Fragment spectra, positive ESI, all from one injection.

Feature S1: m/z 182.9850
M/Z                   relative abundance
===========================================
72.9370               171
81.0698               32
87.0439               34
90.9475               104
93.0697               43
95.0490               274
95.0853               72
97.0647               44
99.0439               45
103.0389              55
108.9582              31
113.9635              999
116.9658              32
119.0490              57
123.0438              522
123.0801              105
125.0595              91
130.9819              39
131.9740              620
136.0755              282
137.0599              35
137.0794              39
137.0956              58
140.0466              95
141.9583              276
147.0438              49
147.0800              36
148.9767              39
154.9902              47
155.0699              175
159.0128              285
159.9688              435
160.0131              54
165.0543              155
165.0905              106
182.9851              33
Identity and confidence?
Likely iron adduct ion: FeC5H7N2O2+. Estimated probability 0.93. RT = 26 s

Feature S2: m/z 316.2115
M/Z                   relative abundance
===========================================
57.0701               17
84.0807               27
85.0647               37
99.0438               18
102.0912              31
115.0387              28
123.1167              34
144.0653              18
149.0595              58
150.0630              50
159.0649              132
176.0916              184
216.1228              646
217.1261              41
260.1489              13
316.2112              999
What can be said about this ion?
Tentatively COC(=O)CCC(=O)OCCN1C(C)(C)CC(O)CC1(C)C (C16H29NO5, [M+H]+). Estimated probability 0.65. RT = 30 s.
Structure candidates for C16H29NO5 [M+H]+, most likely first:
COC(=O)CCC(=O)OCCN1C(C)(C)CC(O)CC1(C)C (65%)
C=C(CC(=O)OC)OOCCN1C(C)(C)CC(O)CC1(C)C (6%)
COC(=O)CCC(=O)OCCN1C(C)(C)CCC(O)C1(C)C (3%)
other (26%)
Peaks:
84.0807 C5H10N+
85.0647 C5H9O+
102.0912 C5H12NO+
115.0387 C5H7O3+
123.1167 C9H15+
149.0595 C9H9O2+
159.0649 C7H11O4+
176.0916 C7H14NO4+
216.1228 C10H18NO4+
316.2112 C16H30NO5+ precursor

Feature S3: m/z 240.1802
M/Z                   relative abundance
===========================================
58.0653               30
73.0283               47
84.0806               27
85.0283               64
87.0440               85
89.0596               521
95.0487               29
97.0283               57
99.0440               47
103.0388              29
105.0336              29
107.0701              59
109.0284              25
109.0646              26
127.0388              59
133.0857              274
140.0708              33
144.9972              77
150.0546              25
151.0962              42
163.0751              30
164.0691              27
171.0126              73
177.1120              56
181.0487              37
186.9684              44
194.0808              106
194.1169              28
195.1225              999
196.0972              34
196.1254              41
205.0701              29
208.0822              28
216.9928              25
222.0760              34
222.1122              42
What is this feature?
Likely formula C10H22O5 ([M+NH4]+, ion C10H26NO5+). Likely class: Organooxygen compounds. Estimated probability 0.90. RT = 23 s.
Structure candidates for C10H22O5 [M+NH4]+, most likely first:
3,6,9,12-Tetraoxatetradecan-1-ol, CCOCCOCCOCCOCCO (43%)
other (57%)
Peaks:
73.0283 C3H5O2+
85.0283 C4H5O2+
87.0440 C4H7O2+
89.0596 C4H9O2+
97.0283 C5H5O2+
99.0440 C5H7O2+
107.0701 C4H11O3+
151.0962 C6H15O4+ (C4H11NO lost)
177.1120 C8H17O4+ (C2H9NO lost)
195.1225 C8H19O5+ (C2H7N lost)

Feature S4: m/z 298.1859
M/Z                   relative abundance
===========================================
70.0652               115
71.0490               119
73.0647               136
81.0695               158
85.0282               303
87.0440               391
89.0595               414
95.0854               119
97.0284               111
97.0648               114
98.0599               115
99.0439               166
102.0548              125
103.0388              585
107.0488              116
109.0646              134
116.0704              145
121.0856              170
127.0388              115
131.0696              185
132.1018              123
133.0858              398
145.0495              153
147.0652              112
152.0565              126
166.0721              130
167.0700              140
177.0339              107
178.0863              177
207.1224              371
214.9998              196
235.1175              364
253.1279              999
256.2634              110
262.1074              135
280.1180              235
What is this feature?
Likely formula C12H24O7 ([M+NH4]+, ion C12H28NO7+). A better scan would help confirm this. Estimated probability 0.86. RT = 32 s.
Structure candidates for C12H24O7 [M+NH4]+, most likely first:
CCOC(=O)COCCOCCOCCOCCO (39%)
other (61%)
Peaks:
71.0490 C4H7O+
73.0647 C4H9O+
81.0695 C6H9+
85.0282 C4H5O2+
87.0440 C4H7O2+
89.0595 C4H9O2+
95.0854 C7H11+
97.0284 C5H5O2+
97.0648 C6H9O+
99.0439 C5H7O2+
103.0388 C4H7O3+
107.0488 C7H7O+
109.0646 C7H9O+
121.0856 C5H13O3+
127.0388 C6H7O3+
131.0696 C6H11O3+
133.0858 C6H13O3+
145.0495 C6H9O4+
147.0652 C6H11O4+
167.0700 C9H11O3+
207.1224 C9H19O5+ (C3H9NO2 lost)
235.1175 C10H19O6+ (C2H9NO lost)
253.1279 C10H21O7+ (C2H7N lost)

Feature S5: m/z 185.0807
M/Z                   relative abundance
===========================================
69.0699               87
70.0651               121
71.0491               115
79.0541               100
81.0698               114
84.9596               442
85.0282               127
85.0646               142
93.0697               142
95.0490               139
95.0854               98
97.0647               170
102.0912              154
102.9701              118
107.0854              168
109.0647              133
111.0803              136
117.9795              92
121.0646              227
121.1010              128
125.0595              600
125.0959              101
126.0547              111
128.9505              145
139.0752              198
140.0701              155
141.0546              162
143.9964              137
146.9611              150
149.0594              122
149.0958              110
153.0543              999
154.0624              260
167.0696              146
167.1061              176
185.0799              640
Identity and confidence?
Precursor loses CH4O to 153.0543, CH2O2 to 139.0752, C2H4O2 to 125.0595, CH2O2 + H2O to 121.0646. Low-mass fragments fit 153.0543 C8H9O3+, 141.0546 C7H9O3+, 140.0701 C7H10NO2+, 139.0752 C8H11O2+, 126.0547 C6H8NO2+, 125.0959 C8H13O+, 125.0595 C7H9O2+, 121.0646 C8H9O+, 111.0803 C7H11O+, 109.0647 C7H9O+, 107.0854 C8H11+, 97.0647 C6H9O+, 95.0854 C7H11+, 95.0490 C6H7O+, 93.0697 C7H9+, 85.0646 C5H9O+, 85.0282 C4H5O2+, 81.0698 C6H9+, 79.0541 C6H7+, 71.0491 C4H7O+, 69.0699 C5H9+. RT = 25 s

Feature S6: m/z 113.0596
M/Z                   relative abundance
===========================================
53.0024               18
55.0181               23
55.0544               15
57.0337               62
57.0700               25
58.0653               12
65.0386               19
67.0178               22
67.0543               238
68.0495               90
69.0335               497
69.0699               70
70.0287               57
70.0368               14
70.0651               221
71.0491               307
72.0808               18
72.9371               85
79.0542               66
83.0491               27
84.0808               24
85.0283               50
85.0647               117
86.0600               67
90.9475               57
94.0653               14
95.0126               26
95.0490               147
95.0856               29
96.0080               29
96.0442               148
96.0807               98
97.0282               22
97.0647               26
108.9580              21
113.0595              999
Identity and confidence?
Precursor loses H2O to 95.0490, CO to 85.0647, C2H2O to 71.0491, CH2O2 to 67.0543. Low-mass fragments fit 97.0647 C6H9O+, 95.0490 C6H7O+, 85.0647 C5H9O+, 85.0283 C4H5O2+, 83.0491 C5H7O+, 79.0542 C6H7+, 71.0491 C4H7O+, 70.0287 C3H4NO+, 69.0699 C5H9+, 69.0335 C4H5O+, 68.0495 C4H6N+, 67.0543 C5H7+, 57.0337 C3H5O+. RT = 28 s

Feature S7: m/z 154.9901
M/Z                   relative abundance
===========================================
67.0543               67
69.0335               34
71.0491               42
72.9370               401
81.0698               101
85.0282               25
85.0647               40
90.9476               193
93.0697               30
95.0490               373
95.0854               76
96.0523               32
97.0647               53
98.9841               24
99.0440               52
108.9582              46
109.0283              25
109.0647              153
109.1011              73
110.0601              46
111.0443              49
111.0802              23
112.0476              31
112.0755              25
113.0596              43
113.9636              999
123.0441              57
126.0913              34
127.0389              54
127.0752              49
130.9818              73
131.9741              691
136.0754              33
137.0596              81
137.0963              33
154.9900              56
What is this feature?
Likely iron adduct ion: FeC4H7N2O+. Estimated probability 0.89. RT = 27 s

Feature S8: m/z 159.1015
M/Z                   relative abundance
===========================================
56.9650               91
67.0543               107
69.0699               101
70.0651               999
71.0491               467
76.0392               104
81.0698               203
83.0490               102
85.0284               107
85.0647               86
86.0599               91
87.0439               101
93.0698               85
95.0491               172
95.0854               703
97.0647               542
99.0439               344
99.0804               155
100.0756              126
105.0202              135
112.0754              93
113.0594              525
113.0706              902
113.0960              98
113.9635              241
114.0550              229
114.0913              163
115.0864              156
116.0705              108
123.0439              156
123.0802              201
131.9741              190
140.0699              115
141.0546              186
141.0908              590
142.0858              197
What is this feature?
Precursor loses H2O to 141.0908, 2 H2O to 123.0802, C2H6O to 113.0594, CH2O2 + H2O to 95.0854. Low-mass fragments fit 141.0908 C8H13O2+, 116.0705 C5H10NO2+, 115.0864 C5H11N2O+, 114.0913 C6H12NO+, 114.0550 C5H8NO2+, 113.0960 C7H13O+, 113.0706 C5H9N2O+, 113.0594 C6H9O2+, 112.0754 C6H10NO+, 100.0756 C5H10NO+, 99.0804 C6H11O+, 99.0439 C5H7O2+, 97.0647 C6H9O+, 95.0854 C7H11+, 93.0698 C7H9+, 87.0439 C4H7O2+, 86.0599 C4H8NO+, 85.0647 C5H9O+, 85.0284 C4H5O2+, 83.0490 C5H7O+, 81.0698 C6H9+, 71.0491 C4H7O+, 69.0699 C5H9+, 67.0543 C5H7+. RT = 28 s

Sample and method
Source given for the study: built environment
Mass spectrometer: Q Exactive
Run details: surface location: elevatorFloor; setting: teaching building; method: C18 positive ESI Q Exactive Plus; material: cloth surface swab; extract: 50% ethanol
Study: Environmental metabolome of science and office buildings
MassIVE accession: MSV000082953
